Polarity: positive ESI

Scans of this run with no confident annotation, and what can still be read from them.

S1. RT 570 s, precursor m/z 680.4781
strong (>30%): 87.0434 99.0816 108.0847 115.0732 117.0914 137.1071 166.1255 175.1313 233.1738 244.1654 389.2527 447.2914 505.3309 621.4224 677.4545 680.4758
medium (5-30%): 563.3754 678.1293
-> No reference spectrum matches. No formula scored well. Fragments with one fitting formula: 137.1071 C8H13N2+, 117.0914 C6H13O2+, 87.0434 C4H7O2+.

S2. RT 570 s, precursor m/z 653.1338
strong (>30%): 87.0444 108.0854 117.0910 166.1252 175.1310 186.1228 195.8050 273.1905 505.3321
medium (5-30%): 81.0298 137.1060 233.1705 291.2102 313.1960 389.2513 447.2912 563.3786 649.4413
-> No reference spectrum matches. No formula scored well. Fragments with one fitting formula: 117.0910 C6H13O2+, 87.0444 C4H7O2+.

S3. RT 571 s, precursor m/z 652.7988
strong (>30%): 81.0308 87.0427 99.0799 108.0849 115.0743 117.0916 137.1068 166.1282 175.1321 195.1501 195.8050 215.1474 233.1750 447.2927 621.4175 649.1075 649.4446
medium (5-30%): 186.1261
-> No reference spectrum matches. No formula scored well. Fragments with one fitting formula: 137.1068 C8H13N2+.

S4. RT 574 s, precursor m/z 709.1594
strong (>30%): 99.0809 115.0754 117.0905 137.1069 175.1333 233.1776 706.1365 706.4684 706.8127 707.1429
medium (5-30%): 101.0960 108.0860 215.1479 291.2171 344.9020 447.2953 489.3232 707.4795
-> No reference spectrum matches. No formula scored well. Fragments with one fitting formula: 137.1069 C8H13N2+, 115.0754 C6H11O2+, 101.0960 C6H13O+, 99.0809 C6H11O+.

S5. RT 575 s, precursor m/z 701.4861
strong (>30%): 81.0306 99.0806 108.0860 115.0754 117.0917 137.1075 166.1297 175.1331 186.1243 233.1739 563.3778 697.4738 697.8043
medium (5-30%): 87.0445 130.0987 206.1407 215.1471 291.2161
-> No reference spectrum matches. No formula scored well. Fragments with one fitting formula: 137.1075 C8H13N2+, 115.0754 C6H11O2+, 99.0806 C6H11O+, 87.0445 C4H7O2+.

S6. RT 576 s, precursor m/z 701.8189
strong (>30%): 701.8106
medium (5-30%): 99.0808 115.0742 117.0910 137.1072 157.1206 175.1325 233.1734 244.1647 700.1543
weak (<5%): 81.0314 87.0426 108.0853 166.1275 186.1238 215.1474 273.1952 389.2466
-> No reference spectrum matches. No formula scored well. Fragments with one fitting formula: 137.1072 C8H13N2+, 117.0910 C6H13O2+, 99.0808 C6H11O+.

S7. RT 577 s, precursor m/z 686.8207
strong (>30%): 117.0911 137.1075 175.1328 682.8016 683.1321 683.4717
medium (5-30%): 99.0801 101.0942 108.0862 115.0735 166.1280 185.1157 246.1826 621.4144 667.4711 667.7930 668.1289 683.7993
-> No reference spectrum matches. No formula scored well. Fragments with one fitting formula: 137.1075 C8H13N2+, 117.0911 C6H13O2+, 99.0801 C6H11O+.

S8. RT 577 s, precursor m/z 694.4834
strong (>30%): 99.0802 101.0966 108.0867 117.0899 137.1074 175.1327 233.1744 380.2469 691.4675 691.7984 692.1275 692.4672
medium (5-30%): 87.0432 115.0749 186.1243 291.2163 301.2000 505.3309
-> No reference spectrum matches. No formula scored well. Fragments with one fitting formula: 137.1074 C8H13N2+, 115.0749 C6H11O2+, 101.0966 C6H13O+, 99.0802 C6H11O+.

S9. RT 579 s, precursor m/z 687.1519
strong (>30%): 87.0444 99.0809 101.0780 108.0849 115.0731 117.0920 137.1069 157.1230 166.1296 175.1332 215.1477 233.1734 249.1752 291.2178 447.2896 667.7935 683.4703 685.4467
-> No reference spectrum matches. No formula scored well. Fragments with one fitting formula: 137.1069 C8H13N2+, 99.0809 C6H11O+, 87.0444 C4H7O2+.

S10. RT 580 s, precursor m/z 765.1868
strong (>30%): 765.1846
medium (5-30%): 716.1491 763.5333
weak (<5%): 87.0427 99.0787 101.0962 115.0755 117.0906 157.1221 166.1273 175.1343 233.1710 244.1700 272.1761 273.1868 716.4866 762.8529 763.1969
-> Tentative composition C32H38NaO20+. This scan alone may not settle the call.

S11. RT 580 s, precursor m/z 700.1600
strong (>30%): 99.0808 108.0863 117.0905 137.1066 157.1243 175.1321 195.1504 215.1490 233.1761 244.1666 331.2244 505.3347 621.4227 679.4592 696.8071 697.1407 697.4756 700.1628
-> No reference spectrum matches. No formula scored well. Fragments with one fitting formula: 137.1066 C8H13N2+, 99.0808 C6H11O+.

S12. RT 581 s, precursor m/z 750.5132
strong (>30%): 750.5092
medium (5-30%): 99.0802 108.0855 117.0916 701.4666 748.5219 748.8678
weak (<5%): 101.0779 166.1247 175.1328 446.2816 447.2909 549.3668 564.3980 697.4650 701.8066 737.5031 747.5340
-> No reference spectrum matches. No formula scored well. Fragments with one fitting formula: 99.0802 C6H11O+.

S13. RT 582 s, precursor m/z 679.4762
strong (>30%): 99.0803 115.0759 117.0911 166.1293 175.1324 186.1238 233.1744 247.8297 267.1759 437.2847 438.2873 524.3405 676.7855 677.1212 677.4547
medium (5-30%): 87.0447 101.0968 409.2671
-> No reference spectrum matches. No formula scored well. Fragments with one fitting formula: 117.0911 C6H13O2+, 115.0759 C6H11O2+, 99.0803 C6H11O+.

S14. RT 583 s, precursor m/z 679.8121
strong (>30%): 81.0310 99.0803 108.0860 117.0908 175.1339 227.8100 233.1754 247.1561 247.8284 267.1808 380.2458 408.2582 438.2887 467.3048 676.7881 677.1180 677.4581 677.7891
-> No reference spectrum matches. No formula scored well. Fragments with one fitting formula: 117.0908 C6H13O2+, 99.0803 C6H11O+.

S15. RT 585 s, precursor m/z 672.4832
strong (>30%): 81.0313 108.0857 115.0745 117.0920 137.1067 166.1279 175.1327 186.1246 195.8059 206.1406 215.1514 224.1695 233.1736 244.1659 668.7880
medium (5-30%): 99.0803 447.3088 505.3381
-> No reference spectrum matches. No formula scored well. Fragments with one fitting formula: 137.1067 C8H13N2+, 99.0803 C6H11O+.

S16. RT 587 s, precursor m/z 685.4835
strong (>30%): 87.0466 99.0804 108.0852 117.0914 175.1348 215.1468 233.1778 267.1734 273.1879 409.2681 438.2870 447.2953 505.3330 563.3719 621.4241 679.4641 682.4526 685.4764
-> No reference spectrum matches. No formula scored well. Fragments with one fitting formula: 117.0914 C6H13O2+, 99.0804 C6H11O+.

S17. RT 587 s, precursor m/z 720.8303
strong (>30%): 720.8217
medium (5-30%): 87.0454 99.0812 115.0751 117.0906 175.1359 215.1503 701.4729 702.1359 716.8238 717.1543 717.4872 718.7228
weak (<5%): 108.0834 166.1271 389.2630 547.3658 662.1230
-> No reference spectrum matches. No formula scored well. Fragments with one fitting formula: 117.0906 C6H13O2+, 115.0751 C6H11O2+.

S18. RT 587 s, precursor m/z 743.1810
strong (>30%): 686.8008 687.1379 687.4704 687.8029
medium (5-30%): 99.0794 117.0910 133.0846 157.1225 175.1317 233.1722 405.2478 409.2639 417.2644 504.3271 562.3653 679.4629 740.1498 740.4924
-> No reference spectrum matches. No formula scored well. Fragments with one fitting formula: 157.1225 C9H17O2+, 117.0910 C6H13O2+.

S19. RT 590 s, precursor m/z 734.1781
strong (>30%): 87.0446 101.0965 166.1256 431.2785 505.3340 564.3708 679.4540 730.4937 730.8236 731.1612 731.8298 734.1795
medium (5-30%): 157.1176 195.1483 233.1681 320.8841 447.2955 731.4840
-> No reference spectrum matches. No formula scored well. Fragments with one fitting formula: 101.0965 C6H13O+.

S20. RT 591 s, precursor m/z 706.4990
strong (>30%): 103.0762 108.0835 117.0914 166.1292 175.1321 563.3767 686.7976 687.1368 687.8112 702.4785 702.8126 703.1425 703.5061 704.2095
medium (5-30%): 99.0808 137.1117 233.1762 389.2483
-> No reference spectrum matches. No formula scored well. Fragments with one fitting formula: 117.0914 C6H13O2+, 99.0808 C6H11O+.

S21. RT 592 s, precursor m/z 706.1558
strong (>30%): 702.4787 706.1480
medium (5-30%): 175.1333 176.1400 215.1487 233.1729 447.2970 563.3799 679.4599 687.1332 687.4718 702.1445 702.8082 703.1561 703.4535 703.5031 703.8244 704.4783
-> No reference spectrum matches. No formula scored well.

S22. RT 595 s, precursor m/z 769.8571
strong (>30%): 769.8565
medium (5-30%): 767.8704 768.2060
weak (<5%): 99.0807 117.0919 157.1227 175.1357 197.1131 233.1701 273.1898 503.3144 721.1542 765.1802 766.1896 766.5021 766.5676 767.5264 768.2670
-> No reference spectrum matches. No formula scored well. Fragments with one fitting formula: 157.1227 C9H17O2+, 99.0807 C6H11O+.

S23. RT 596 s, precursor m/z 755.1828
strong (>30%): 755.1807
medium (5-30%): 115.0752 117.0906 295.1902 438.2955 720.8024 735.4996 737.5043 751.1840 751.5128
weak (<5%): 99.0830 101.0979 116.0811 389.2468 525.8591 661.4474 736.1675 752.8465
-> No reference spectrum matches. No formula scored well. Fragments with one fitting formula: 117.0906 C6H13O2+, 116.0811 C4H10N3O+, 115.0752 C6H11O2+.

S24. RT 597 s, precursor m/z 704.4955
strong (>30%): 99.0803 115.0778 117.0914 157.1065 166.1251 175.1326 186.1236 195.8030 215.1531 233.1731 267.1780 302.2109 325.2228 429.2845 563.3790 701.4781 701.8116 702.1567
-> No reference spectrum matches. No formula scored well. Fragments with one fitting formula: 117.0914 C6H13O2+, 99.0803 C6H11O+.

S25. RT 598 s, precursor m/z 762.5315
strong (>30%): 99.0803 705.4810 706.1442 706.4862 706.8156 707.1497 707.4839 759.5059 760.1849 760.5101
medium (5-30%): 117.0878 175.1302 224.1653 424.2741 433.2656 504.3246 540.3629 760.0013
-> Tentative composition C40H77NO10P+. This scan alone may not settle the call.

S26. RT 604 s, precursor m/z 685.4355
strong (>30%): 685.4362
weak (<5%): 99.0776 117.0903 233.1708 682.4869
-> The ion is C42H63NaO4P+. Another ion of the same compound would help confirm this.

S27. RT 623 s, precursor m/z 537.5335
strong (>30%): 281.2952 [C18H37N2+] 282.2789 [C18H36NO+] 537.5349 [C34H69N2O2+ precursor]
medium (5-30%): 283.2870 299.3066 [C18H39N2O+] 300.3080
weak (<5%): 174.1213 205.1208 282.1955 284.2876 299.2739 309.7120 335.8361 475.1277 489.7899 503.8553 520.5272 534.2868
-> Tentatively N-[2-(hexadecanoylamino)ethyl]hexadecanamide, CCCCCCCCCCCCCCCC(=O)NCCNC(=O)CCCCCCCCCCCCCCC or a related isomer (C34H68N2O2, [M+H]+). This scan alone may not settle the call. (p = 0.70).
Possible structures for C34H68N2O2 [M+H]+ (probability): N-[2-(hexadecanoylamino)ethyl]hexadecanamide, CCCCCCCCCCCCCCCC(=O)NCCNC(=O)CCCCCCCCCCCCCCC, p=0.70; not listed, p=0.30
